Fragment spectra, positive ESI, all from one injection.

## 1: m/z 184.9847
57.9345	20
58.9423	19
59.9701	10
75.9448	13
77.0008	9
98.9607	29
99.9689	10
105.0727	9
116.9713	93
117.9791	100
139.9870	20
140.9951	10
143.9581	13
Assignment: Reads as inorganic or metal-containing ion. (p = 0.80). Retention 523 s. Collision energy 35.

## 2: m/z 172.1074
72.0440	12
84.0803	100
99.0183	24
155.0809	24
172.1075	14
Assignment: C7H14N3O2+; most likely C7H13N3O2 as [M+H]+. No structure assigned. (p = 0.85). Retention 524 s. Collision energy 35.
Peaks:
172.1075 precursor
155.0809 C7H11N2O2+ loss of NH3
99.0183 C3H3N2O2+ loss of C4H11N
84.0803 C5H10N+ loss of C2H4N2O2
72.0440 C3H6NO+

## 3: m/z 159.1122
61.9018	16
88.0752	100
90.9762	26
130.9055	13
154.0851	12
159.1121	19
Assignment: C7H15N2O2+; most likely C7H14N2O2 as [M+H]+. No structure assigned. (p = 0.78). Retention 525 s. Collision energy 35.
Possible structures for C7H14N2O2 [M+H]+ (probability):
2-(methylamino)-1-morpholin-4-ylethanone, CNCC(=O)N1CCOCC1: 0.28
something else: 0.72
Peaks:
159.1121 precursor
88.0752 C4H10NO+ loss of C3H5NO

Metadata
Source: Homo sapiens
Mass spectrometer: Obitrap ID-X Tribrid
Study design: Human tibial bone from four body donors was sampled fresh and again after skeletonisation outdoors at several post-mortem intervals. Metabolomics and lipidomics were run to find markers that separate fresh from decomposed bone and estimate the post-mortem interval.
Sample: clinical group: deceased body donor; material: tibial bone; method: HILIC, positive ESI, metabolomics; decomposition stage: Skeletonised; time: 834 days post-mortem
Project: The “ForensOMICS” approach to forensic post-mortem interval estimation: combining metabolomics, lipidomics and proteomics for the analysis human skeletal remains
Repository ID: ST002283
